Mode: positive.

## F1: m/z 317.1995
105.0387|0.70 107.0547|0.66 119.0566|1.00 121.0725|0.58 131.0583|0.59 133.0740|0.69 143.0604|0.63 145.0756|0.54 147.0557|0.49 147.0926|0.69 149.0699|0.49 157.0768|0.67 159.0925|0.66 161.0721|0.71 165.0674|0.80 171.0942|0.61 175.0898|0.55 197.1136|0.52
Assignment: Low-mass fragments fit 145.0756 C9H9N2+, 143.0604 C9H7N2+. No confident formula. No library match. Elutes at 216 s.

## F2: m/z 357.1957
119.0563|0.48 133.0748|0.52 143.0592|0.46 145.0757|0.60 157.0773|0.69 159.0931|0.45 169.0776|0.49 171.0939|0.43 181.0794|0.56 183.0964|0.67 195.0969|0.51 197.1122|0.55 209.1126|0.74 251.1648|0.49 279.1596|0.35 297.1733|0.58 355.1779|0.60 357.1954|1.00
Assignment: Precursor loses C2H4O2 to 297.1733. Low-mass fragments fit 145.0757 C9H9N2+. No confident formula. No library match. Elutes at 224 s.

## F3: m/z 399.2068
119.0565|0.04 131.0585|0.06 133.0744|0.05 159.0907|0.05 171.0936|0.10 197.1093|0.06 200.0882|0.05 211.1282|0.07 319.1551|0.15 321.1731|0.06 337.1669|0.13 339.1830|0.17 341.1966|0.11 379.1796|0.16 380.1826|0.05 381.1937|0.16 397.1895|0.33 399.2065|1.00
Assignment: No confident formula. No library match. Elutes at 227 s.

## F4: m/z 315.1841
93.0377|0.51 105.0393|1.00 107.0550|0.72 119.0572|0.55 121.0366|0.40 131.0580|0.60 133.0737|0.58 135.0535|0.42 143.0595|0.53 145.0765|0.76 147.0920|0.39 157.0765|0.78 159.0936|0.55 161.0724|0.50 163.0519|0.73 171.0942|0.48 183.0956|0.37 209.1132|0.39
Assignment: Low-mass fragments fit 157.0765 C10H9N2+, 147.0920 C9H11N2+, 145.0765 C9H9N2+. No confident formula. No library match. Elutes at 227 s.

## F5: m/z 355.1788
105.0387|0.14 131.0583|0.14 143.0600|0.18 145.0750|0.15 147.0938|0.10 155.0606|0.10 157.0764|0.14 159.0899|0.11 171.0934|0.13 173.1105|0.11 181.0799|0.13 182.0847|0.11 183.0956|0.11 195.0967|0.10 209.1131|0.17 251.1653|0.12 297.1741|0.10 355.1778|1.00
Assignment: Low-mass fragments fit 157.0764 C10H9N2+, 143.0600 C9H7N2+. No confident formula. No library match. Elutes at 227 s.

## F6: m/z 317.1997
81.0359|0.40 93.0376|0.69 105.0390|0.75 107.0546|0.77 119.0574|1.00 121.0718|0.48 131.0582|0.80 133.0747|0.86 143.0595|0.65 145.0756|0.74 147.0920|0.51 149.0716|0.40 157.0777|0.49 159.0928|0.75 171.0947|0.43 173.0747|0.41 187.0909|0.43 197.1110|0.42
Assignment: Low-mass fragments fit 147.0920 C9H11N2+, 145.0756 C9H9N2+. No confident formula. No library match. Elutes at 214 s.

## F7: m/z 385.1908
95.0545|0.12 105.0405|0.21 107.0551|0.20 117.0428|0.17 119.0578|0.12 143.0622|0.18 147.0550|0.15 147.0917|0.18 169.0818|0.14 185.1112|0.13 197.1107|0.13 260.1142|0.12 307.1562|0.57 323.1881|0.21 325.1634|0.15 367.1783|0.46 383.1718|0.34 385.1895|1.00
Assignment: Low-mass fragments fit 147.0917 C9H11N2+. No confident formula. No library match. Elutes at 217 s.

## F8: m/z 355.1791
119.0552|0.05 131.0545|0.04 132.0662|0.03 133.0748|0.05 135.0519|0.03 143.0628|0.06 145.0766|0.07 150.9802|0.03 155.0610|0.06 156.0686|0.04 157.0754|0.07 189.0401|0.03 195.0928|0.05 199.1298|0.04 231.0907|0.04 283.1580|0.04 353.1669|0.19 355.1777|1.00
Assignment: Low-mass fragments fit 145.0766 C9H9N2+. No confident formula. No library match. Elutes at 212 s.

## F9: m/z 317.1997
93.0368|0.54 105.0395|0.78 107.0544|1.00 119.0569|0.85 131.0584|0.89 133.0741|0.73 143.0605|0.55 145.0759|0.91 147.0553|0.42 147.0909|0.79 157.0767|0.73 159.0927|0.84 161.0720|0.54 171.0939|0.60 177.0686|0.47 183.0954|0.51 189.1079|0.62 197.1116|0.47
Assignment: Low-mass fragments fit 145.0759 C9H9N2+, 143.0605 C9H7N2+. No confident formula. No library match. Elutes at 217 s.

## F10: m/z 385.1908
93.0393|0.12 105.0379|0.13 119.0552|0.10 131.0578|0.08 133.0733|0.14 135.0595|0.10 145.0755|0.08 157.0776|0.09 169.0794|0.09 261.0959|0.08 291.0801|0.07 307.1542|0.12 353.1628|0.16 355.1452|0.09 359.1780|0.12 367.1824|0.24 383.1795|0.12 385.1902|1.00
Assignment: Precursor loses CH4O to 353.1628. Low-mass fragments fit 145.0755 C9H9N2+. No confident formula. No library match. Elutes at 211 s.

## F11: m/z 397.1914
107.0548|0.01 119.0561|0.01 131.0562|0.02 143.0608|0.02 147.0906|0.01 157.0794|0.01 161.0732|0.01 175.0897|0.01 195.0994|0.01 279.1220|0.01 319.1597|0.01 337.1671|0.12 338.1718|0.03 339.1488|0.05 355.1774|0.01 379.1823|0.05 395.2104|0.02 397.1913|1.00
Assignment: Low-mass fragments fit 143.0608 C9H7N2+. No confident formula. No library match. Elutes at 217 s.

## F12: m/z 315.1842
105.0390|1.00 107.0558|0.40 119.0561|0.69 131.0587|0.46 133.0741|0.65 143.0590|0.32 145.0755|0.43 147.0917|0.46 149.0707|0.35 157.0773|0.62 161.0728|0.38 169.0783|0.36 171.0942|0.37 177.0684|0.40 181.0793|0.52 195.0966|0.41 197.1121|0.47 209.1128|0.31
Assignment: Low-mass fragments fit 147.0917 C9H11N2+, 145.0755 C9H9N2+. No confident formula. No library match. Elutes at 224 s.

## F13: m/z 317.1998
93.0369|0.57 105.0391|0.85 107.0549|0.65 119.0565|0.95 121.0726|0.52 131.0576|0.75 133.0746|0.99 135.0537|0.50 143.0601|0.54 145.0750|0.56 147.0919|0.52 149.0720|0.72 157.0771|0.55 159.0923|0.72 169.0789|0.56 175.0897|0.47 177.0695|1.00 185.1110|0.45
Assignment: Low-mass fragments fit 147.0919 C9H11N2+, 143.0601 C9H7N2+. No confident formula. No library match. Elutes at 221 s.

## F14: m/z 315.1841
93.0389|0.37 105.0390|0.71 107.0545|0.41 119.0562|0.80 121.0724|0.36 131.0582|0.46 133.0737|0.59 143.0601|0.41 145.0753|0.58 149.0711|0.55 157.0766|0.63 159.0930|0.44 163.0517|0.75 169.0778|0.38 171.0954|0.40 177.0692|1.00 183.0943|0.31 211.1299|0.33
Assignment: Low-mass fragments fit 157.0766 C10H9N2+, 143.0601 C9H7N2+. No confident formula. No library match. Elutes at 211 s.

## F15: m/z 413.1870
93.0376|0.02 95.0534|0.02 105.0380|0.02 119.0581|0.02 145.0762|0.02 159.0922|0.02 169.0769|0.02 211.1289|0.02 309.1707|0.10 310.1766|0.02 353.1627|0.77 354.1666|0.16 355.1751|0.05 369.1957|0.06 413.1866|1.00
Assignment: Best ion formula, uncertain: C26H25N2O3+. This scan alone may not settle the call. Elutes at 222 s.

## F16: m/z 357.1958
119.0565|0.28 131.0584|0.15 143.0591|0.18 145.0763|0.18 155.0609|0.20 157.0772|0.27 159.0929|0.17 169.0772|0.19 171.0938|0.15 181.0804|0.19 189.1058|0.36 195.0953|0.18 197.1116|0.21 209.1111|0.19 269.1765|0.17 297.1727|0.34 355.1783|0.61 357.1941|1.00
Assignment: Low-mass fragments fit 155.0609 C10H7N2+, 145.0763 C9H9N2+. No confident formula. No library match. Elutes at 219 s.

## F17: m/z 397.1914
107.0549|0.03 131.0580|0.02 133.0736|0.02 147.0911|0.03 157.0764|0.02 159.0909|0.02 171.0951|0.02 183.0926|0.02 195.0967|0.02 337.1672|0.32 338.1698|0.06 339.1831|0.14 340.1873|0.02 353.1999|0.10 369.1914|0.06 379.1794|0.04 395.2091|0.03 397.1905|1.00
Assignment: Precursor loses H2O to 379.1794, CO2 to 353.1999. Low-mass fragments fit 157.0764 C10H9N2+, 147.0911 C9H11N2+. No confident formula. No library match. Elutes at 223 s.

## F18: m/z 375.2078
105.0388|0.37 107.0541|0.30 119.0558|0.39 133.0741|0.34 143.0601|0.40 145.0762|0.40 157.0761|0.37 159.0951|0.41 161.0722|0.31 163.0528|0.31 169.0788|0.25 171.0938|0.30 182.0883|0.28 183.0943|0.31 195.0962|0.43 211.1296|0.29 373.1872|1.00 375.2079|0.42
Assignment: Low-mass fragments fit 157.0761 C10H9N2+, 145.0762 C9H9N2+, 143.0601 C9H7N2+. No confident formula. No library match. Elutes at 218 s.

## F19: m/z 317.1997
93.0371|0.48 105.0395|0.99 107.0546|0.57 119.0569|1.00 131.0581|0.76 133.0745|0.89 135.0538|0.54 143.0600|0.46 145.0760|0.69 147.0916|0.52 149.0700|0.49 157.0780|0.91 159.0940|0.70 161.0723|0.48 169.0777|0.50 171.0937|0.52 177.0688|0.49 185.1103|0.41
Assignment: Low-mass fragments fit 147.0916 C9H11N2+, 145.0760 C9H9N2+, 143.0600 C9H7N2+. No confident formula. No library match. Elutes at 212 s.

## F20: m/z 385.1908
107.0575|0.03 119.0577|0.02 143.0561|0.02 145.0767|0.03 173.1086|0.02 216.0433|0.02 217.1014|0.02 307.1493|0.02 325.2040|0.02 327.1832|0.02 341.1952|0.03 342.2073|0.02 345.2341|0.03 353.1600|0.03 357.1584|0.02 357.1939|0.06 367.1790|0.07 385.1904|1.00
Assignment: Precursor loses H2O to 367.1790, C2H4 to 357.1584. No confident formula. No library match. Elutes at 214 s.

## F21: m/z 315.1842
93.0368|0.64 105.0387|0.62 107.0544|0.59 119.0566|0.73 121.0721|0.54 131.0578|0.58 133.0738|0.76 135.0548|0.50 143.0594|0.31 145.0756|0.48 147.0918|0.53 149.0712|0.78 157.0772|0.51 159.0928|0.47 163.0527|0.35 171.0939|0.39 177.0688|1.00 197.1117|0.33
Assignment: Low-mass fragments fit 147.0918 C9H11N2+, 145.0756 C9H9N2+. No confident formula. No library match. Elutes at 222 s.

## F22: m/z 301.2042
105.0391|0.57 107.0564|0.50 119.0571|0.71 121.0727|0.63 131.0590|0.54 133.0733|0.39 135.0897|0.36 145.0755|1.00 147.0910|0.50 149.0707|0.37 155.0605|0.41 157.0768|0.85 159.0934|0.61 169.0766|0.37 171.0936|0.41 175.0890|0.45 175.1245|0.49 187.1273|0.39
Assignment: Low-mass fragments fit 169.0766 C11H9N2+. No confident formula. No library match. Elutes at 213 s.

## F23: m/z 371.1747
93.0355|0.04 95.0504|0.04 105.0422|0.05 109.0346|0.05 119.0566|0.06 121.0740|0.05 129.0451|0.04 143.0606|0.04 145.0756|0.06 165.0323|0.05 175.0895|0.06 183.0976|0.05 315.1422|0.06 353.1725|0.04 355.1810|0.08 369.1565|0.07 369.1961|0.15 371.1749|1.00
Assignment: Low-mass fragments fit 145.0756 C9H9N2+, 143.0606 C9H7N2+, 129.0451 C8H5N2+. No confident formula. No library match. Elutes at 211 s.

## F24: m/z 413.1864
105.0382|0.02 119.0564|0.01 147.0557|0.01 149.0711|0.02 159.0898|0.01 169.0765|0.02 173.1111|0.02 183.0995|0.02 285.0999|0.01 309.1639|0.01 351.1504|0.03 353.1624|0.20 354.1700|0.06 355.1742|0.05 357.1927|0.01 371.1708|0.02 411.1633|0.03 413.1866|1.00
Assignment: Best ion formula, uncertain: C26H25N2O3+. This scan alone may not settle the call. Elutes at 214 s.

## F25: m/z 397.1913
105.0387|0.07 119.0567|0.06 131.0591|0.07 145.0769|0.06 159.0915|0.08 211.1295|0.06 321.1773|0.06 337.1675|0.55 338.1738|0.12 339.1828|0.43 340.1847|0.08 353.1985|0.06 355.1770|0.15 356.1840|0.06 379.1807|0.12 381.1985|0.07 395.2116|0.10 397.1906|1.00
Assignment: Precursor loses H2O to 379.1807. Low-mass fragments fit 159.0915 C10H11N2+. No confident formula. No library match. Elutes at 225 s.

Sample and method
Sample origin: Sarcophyton glaucum
MS platform: maXis
Preparation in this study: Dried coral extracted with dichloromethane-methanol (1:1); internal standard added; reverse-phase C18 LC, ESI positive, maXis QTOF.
Sample metadata: latitude and longitude as deposited: 7.54 N, 134.47 E; extract: dichloromethane-methanol (1:1); material: soft coral tissue, dried; genotype: clade F; method: C18 reverse phase, ESI positive, maXis
Title: Sarcophyton coral samples from Palau
